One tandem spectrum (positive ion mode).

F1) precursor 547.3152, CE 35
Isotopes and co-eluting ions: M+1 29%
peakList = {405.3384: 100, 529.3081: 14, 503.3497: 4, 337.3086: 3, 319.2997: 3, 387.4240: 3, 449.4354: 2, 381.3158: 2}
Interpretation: Candidate ion formulas, none certain: C25H49N4O5P2+ 0.41. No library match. Observed at 88.3 min.

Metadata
Listed for the study as a whole: Petroselinum crispum, blank sample
Instrument: LTQ-FT (Thermo Fisher Scientific)
This injection: organism: Petroselinum crispum; cultivar: Paramount; tissue: shoot
Project: LC-MS analysis of parsley
